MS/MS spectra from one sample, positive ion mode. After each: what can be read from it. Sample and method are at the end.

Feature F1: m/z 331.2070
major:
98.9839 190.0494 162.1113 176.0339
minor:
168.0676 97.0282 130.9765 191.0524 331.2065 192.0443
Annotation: Best ion formula, uncertain: C15H32NaO6+. This ion alone may not settle the call. Some main peaks are unassigned, so the spectrum may be mixed. Elutes at 167 s.

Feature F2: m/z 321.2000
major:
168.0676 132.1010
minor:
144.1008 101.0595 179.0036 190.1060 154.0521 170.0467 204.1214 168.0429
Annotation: Small ions: 144.1008 C7H14NO2+, 132.1010 C6H14NO2+, 101.0595 C5H9O2+. Formula candidates: C14H29N2O6+, score 0.27. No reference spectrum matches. Elutes at 175 s.

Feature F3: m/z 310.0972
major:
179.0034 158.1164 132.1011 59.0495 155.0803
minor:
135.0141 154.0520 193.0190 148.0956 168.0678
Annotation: No confident formula. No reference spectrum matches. Elutes at 172 s.

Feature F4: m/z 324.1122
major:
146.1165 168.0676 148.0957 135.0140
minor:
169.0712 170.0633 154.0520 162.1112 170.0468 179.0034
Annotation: No confident formula. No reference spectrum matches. Elutes at 171 s.

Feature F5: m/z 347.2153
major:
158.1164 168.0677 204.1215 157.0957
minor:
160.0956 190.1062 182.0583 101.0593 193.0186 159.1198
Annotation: Small ions: 101.0593 C5H9O2+. Formula candidates: C16H31N2O6+, score 0.46. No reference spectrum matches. Elutes at 175 s.

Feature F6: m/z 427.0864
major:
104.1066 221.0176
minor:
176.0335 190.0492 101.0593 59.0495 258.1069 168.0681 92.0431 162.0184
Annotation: Small ions: 104.1066 C5H14NO+, 101.0593 C5H9O2+. Often a marker: 104.1066 (choline); isomers are possible. No confident formula. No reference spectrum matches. Elutes at 165 s.

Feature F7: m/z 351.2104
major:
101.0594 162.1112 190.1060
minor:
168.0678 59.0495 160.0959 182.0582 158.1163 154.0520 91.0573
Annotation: Small ions: 160.0959 C7H14NO3+, 101.0594 C5H9O2+. Formula candidates: C15H31N2O7+, score 0.18. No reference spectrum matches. Elutes at 175 s.

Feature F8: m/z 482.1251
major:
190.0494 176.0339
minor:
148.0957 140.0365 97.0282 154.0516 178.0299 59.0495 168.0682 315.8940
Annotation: Small ions: 148.0957 C6H14NO3+, 97.0282 C5H5O2+. No confident formula. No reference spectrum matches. Elutes at 169 s.

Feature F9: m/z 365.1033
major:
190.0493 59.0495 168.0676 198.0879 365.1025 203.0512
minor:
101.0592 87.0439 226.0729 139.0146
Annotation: Precursor loses C6H10O5 to 203.0512. Small ions: 101.0592 C5H9O2+, 87.0439 C4H7O2+, 59.0495 C3H7O+. Formula candidates: C15H23N2NaO3PS+, score 0.11. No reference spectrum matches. Elutes at 168 s.

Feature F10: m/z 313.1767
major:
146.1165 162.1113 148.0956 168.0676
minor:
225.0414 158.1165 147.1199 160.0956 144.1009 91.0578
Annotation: Likely magnesium adduct ion: MgC14H29N2O2S+. Elutes at 170 s.

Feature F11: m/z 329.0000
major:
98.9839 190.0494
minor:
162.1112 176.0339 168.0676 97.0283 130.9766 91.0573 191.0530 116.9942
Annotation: [M+K]+ of C10H14N2O4S2, probably sultiame, NS(=O)(=O)c1ccc(N2CCCCS2(=O)=O)cc1. Likely class: Benzene and substituted derivatives. Elutes at 167 s.
Structure candidates for C10H14N2O4S2 [M+K]+, most likely first: sultiame, NS(=O)(=O)c1ccc(N2CCCCS2(=O)=O)cc1: 81%; other: 19%
Peak assignments: 91.0573 C4H11S+; 97.0283 C5H5O2+; 98.9839 C2H4KO2+; 176.0339 C9H6NO3+; 190.0494 C10H8NO3+

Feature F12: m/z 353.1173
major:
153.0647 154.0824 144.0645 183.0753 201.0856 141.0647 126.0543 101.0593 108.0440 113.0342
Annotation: Small ions: 144.0645 C6H10NO3+, 141.0647 C6H9N2O2+, 126.0543 C6H8NO2+, 113.0342 C4H5N2O2+, 108.0440 C6H6NO+, 101.0593 C5H9O2+. No confident formula. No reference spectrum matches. Elutes at 163 s.

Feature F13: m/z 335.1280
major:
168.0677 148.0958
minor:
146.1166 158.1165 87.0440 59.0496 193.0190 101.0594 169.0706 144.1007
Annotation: Possibly a dimer of the ion at 168.0677. Small ions: 158.1165 C8H16NO2+, 148.0958 C6H14NO3+, 146.1166 C7H16NO2+, 101.0594 C5H9O2+, 87.0440 C4H7O2+. No confident formula. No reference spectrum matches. Elutes at 174 s.

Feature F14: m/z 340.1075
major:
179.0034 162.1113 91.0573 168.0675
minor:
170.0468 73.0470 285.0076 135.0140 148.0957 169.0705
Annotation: No confident formula. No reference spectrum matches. Elutes at 173 s.

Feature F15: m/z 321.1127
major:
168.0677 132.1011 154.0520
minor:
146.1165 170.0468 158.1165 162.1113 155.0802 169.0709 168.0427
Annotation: No confident formula. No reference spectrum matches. Elutes at 173 s.

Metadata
Species: Theonella swinhoei
Acquired on: Q Exactive
Material: whole sponge extract
Strain: yellow chemotype
Study: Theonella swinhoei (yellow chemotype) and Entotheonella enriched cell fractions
